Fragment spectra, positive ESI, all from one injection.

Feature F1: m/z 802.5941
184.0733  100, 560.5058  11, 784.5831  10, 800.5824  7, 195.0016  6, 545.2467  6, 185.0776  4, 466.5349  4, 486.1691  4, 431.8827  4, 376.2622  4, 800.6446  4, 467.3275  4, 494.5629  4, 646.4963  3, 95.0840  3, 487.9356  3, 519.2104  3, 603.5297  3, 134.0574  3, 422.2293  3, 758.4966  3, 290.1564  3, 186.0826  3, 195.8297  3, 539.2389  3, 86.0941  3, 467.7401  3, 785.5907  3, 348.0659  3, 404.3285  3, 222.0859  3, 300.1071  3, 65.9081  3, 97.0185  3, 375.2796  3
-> Probably PC 36:2;O, C44H84NO9P, as [M+H]+. Retention 9.0 min.
Peak formulas, by exact mass: m/z 466.5349 C32H68N+; m/z 560.5058 C36H66NO3+; m/z 784.5831 C44H83NO8P+ (H2O lost)

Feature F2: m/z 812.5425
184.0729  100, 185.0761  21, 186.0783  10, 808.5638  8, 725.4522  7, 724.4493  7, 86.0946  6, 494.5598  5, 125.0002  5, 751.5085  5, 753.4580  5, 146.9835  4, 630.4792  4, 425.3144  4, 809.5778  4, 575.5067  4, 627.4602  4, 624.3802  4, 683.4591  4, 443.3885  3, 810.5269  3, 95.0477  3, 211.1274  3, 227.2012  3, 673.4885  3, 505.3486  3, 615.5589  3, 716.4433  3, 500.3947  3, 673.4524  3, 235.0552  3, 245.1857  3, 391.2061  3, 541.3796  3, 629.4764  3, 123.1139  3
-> C44H79NO10P+; most likely C44H78NO10P as [M+H]+. No structure assigned. Retention 9.9 min.
Peak formulas, by exact mass: m/z 125.0002 C2H6O4P+; m/z 146.9835 C4H4O4P+

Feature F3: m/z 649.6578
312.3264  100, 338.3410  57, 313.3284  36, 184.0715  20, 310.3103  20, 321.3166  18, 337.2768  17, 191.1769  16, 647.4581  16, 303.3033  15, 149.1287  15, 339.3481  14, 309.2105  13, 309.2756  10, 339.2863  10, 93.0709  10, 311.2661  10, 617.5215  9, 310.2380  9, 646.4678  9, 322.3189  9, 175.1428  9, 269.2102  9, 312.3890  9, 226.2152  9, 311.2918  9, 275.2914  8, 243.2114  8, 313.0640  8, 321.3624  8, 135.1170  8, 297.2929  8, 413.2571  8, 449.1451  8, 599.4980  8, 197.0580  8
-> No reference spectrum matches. No confident formula. By mass alone: 149.1287 C6H17N2O2+, 135.1170 C10H15+. Retention 10.0 min.

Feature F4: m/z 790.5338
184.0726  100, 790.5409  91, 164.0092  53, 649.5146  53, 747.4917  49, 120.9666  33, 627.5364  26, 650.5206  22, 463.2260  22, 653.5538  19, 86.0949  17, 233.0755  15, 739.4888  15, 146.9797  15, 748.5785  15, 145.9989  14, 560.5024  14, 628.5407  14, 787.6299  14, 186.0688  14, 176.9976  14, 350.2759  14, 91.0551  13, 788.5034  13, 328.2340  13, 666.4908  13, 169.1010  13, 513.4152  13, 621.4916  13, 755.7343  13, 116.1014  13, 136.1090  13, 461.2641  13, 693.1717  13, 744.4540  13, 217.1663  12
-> Ion formula probably C43H78NNaO8P+. Class: Glycerophospholipids. Retention 11.5 min.
Peak formulas, by exact mass: m/z 91.0551 C7H7+; m/z 136.1090 C7H15NNa+; m/z 145.9989 C2H6NNaO3P+; m/z 164.0092 C2H8NNaO4P+; m/z 169.1010 C13H13+; m/z 461.2641 C21H43NaO7P+; m/z 621.4916 C41H65O4+; m/z 649.5146 C41H70NaO4+; m/z 747.4917 C41H73NaO8P+ (C2H5N lost); m/z 790.5409 C43H78NNaO8P+ precursor

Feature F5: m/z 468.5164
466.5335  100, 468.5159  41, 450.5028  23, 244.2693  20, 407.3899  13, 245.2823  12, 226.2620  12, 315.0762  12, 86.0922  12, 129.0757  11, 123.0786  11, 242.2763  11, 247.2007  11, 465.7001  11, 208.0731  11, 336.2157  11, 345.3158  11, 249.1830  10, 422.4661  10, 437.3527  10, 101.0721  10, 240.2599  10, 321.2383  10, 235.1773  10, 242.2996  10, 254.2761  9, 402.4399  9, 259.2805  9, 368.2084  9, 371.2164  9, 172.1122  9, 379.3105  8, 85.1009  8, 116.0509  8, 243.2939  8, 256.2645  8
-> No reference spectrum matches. No confident formula. By mass alone: 172.1122 C12H14N+, 85.1009 C6H13+. Retention 11.5 min.

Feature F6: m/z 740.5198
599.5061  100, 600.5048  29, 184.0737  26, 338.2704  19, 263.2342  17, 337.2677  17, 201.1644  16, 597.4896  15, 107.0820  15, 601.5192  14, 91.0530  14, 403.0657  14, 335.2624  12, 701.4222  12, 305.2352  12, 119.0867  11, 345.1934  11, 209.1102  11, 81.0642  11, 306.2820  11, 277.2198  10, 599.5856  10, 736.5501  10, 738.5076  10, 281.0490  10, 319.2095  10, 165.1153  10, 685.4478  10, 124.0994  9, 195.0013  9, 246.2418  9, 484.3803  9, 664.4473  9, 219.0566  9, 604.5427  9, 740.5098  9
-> Ion formula probably C41H75NO8P+. Retention 11.8 min.
Peak formulas, by exact mass: m/z 119.0867 C9H11+; m/z 201.1644 C15H21+; m/z 305.2352 C19H31NO2+•; m/z 335.2624 C24H33N+•; m/z 338.2704 C20H36NO3+; m/z 484.3803 C31H50NO3+; m/z 597.4896 C39H65O4+; m/z 599.5061 C39H67O4+; m/z 601.5192 C39H69O4+

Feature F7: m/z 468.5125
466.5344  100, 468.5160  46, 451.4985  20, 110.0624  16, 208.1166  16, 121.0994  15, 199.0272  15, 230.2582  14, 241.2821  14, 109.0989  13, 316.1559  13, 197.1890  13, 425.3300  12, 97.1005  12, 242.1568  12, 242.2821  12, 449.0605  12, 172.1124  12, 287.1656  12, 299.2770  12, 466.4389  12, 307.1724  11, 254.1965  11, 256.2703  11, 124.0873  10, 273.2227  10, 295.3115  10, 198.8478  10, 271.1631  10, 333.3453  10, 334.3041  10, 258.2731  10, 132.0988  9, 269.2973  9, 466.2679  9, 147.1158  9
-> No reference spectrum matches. No confident formula. By mass alone: 172.1124 C12H14N+, 97.1005 C7H13+. Retention 12.7 min.

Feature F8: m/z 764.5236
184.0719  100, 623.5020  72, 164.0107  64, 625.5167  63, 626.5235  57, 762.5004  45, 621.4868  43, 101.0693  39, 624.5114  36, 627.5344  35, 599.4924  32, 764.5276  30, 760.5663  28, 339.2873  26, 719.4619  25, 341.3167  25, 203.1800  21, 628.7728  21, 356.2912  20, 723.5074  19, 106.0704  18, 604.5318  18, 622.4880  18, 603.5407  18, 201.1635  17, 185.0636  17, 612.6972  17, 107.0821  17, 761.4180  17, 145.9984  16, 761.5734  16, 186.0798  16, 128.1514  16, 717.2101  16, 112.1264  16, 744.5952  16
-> Ion formula probably C43H75NO8P+. Retention 12.9 min.

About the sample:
Source given for the study: Homo sapiens
Acquired on: maXis
Material: fermented food
Food sample: FF5
Study: CF Sputum vs. Food
